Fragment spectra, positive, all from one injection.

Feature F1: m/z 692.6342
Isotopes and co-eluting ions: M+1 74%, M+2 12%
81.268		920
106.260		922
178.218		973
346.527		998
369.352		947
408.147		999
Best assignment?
Ion formula probably C47H82NO2+. Much of the strong signal is not assigned to this ion. RT = 720 s Energy setting: 23.

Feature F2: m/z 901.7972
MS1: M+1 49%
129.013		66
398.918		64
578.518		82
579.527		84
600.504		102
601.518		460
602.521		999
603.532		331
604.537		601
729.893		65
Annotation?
Ion formula probably C56H105N2O6+. This ion alone may not settle the call. RT = 721 s Energy setting: 23.

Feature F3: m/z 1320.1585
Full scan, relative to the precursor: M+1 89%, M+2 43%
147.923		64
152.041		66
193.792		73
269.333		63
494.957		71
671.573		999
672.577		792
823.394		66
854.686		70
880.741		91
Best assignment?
Ion formula probably C90H152NaO4+. This ion alone may not settle the call. Much of the strong signal is not assigned to this ion. RT = 722 s Energy setting: 23.

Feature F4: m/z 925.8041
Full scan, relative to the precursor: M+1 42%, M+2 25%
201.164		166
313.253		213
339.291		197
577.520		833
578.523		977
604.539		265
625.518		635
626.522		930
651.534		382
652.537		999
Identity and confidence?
Composition C59H106NO6+; not identified further. What was isolated is the M+1 isotope of that ion. RT = 723 s Energy setting: 23.

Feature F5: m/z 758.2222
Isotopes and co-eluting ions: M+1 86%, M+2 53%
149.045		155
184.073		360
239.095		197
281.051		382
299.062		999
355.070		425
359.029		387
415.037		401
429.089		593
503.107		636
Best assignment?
Not annotated. RT = 724 s Energy setting: 23.

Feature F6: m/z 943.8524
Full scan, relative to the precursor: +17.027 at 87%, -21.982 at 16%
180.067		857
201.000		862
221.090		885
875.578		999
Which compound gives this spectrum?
Ion formula probably C60H112NO6+. What was isolated is the M+1 isotope of that ion. RT = 730 s Energy setting: 23.

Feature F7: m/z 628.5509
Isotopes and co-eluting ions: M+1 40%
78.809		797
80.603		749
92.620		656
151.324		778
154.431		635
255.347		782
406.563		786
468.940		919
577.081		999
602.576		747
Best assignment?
Ion formula probably C37H74NO6+. This scan alone may not settle the call. Much of the strong signal is not assigned to this ion. RT = 732 s Energy setting: 23.

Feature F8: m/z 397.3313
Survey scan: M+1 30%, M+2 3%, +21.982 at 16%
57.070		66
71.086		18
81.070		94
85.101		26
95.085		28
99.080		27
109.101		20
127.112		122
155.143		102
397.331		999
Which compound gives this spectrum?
Composition C24H45O4+; not identified further. RT = 736 s Energy setting: 23.
Structure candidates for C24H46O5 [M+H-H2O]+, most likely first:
  [2-(hydroxymethyl)-2-(octanoyloxymethyl)butyl] decanoate, CCCCCCCCCC(=O)OCC(CC)(CO)COC(=O)CCCCCCC (18%)
  something else (82%)

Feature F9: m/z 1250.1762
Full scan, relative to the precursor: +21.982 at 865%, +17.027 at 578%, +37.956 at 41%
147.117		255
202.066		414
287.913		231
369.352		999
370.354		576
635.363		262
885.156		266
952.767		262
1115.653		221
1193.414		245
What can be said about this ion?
Ion formula probably C86H153O4+. This ion alone may not settle the call. Much of the strong signal is not assigned to this ion. RT = 738 s Energy setting: 23.

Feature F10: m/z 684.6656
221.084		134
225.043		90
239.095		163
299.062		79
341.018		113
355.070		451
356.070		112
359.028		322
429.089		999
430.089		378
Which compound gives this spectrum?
Reads as siloxane background ion. The spectrum may be mixed. RT = 738 s Energy setting: 23.

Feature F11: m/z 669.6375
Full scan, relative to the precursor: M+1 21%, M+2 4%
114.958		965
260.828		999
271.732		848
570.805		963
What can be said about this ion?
Reads as inorganic or metal-containing ion. RT = 739 s Energy setting: 23.

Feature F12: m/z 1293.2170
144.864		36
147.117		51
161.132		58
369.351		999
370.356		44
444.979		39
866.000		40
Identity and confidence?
No confident match or formula. RT = 740 s Energy setting: 23.

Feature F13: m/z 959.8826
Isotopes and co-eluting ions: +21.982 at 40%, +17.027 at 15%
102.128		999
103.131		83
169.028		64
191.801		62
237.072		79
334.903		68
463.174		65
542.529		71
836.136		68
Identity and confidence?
Composition C61H116NO6+; not identified further. What was isolated is the M+1 isotope of that ion. RT = 749 s Energy setting: 23.

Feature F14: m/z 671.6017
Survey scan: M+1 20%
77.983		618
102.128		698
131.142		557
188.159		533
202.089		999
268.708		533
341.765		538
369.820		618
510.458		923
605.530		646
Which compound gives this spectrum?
Composition C40H80NO6+; not identified further. What was isolated is the M+1 isotope of that ion. RT = 749 s Energy setting: 23.

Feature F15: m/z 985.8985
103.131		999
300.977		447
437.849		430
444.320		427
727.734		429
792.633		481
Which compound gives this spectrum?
Ion formula probably C63H118NO6+. What was isolated is the M+1 isotope of that ion. RT = 751 s Energy setting: 23.

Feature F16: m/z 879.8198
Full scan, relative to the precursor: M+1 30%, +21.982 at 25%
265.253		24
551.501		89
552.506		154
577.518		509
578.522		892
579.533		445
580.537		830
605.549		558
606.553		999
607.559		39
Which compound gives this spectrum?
Composition C55H108NO6+; not identified further. What was isolated is the M+1 isotope of that ion. RT = 758 s Energy setting: 23.

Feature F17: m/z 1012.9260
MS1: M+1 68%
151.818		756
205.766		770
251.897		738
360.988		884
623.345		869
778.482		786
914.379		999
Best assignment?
Ion formula probably C65H122NO6+. Much of the strong signal is not assigned to this ion. RT = 766 s Energy setting: 23.

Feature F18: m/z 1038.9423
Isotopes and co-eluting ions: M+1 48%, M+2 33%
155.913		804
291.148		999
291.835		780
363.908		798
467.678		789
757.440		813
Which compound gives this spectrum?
Ion formula probably C67H124NO6+. This scan alone may not settle the call. Much of the strong signal is not assigned to this ion. RT = 766 s Energy setting: 23.

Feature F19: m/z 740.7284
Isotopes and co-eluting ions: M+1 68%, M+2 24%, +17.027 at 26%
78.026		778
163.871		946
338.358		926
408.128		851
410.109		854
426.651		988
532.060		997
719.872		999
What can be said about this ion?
Ion formula probably C50H94NO2+. This scan alone may not settle the call. Much of the strong signal is not assigned to this ion. RT = 768 s Energy setting: 23.

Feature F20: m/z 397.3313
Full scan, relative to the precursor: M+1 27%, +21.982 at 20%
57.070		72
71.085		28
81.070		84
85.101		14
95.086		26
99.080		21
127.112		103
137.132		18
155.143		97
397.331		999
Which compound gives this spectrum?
Composition C24H45O4+; not identified further. RT = 768 s Energy setting: 23.
Structure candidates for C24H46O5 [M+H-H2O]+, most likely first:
  [2-(hydroxymethyl)-2-(octanoyloxymethyl)butyl] decanoate, CCCCCCCCCC(=O)OCC(CC)(CO)COC(=O)CCCCCCC (18%)
  something else (82%)

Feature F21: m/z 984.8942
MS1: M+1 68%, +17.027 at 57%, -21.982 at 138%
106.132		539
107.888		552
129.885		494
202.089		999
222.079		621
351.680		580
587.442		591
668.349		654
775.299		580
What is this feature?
Ion formula probably C63H118NO6+. This scan alone may not settle the call. Much of the strong signal is not assigned to this ion. RT = 770 s Energy setting: 23.

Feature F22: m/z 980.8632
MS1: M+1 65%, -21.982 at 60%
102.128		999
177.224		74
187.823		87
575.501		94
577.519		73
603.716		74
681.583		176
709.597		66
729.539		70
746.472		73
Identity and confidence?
Ion formula probably C63H114NO6+. Class: Glycerolipids. RT = 771 s Energy setting: 23.

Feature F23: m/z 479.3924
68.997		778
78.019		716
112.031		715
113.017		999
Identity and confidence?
Ion formula probably C29H52NO4+. What was isolated is the M+1 isotope of that ion. The spectrum may be mixed. RT = 778 s Energy setting: 23.

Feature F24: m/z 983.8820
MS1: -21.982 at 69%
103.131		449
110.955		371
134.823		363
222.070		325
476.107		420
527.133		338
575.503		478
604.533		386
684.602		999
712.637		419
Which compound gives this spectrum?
Composition C63H116NO6+; not identified further. What was isolated is the M+1 isotope of that ion. RT = 783 s Energy setting: 23.

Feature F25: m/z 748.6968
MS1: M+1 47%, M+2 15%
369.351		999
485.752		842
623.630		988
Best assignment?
Probably CE 24:3, C51H86O2, as [M+NH4]+. RT = 784 s Energy setting: 23.

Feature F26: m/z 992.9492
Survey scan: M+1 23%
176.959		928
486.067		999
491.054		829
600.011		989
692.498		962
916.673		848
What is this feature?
Ion formula probably C63H124NO6+. What was isolated is the M+2 isotope of that ion. RT = 786 s Energy setting: 23.

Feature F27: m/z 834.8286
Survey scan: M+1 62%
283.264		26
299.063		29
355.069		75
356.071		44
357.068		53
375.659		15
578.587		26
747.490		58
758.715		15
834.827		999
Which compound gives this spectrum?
Ion formula probably C54H108NO4+. This scan alone may not settle the call. RT = 800 s Energy setting: 23.

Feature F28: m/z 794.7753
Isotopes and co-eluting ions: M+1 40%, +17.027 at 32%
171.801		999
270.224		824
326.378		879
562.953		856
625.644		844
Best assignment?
Ion formula probably C54H100NO2+. This scan alone may not settle the call. Much of the strong signal is not assigned to this ion. RT = 800 s Energy setting: 23.

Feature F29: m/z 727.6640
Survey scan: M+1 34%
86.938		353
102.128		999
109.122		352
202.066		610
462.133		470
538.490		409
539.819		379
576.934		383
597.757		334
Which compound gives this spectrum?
Ion formula probably C44H88NO6+. What was isolated is the M+1 isotope of that ion. RT = 802 s Energy setting: 23.

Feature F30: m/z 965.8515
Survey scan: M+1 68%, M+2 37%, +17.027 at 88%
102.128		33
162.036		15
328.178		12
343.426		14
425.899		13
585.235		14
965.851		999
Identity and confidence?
Composition C61H114NaO6+; not identified further. This ion alone may not settle the call. RT = 813 s Energy setting: 23.

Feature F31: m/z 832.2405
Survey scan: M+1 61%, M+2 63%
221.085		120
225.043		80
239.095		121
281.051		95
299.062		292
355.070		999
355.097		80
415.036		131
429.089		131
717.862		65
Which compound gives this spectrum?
Reads as siloxane background ion. RT = 814 s Energy setting: 23.

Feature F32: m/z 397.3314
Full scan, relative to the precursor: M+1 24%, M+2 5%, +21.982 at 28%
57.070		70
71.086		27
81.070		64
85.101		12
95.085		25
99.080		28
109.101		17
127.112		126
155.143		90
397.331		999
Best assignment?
Composition C24H45O4+; not identified further. Class: Fatty Acyls. RT = 843 s Energy setting: 23.
Structure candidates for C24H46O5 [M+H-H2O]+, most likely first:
  [2-(hydroxymethyl)-2-(octanoyloxymethyl)butyl] decanoate, CCCCCCCCCC(=O)OCC(CC)(CO)COC(=O)CCCCCCC (18%)
  something else (82%)

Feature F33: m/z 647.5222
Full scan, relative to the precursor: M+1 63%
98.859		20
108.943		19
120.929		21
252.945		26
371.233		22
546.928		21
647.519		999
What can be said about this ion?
Composition C38H72NaO6+; not identified further. This ion alone may not settle the call. RT = 844 s Energy setting: 23.

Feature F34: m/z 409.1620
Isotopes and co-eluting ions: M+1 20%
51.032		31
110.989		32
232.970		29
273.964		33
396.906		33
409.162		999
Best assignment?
Ion formula probably C22H26NaO6+. This ion alone may not settle the call. RT = 855 s Energy setting: 23.

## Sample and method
Organism: Homo sapiens
MS platform: Thermo Orbitrap Exploris 240
Treatment: mock infection
Strain: HFF-hTERT fibroblasts
Material: cultured fibroblast cells
Time: 72 hours post infection
This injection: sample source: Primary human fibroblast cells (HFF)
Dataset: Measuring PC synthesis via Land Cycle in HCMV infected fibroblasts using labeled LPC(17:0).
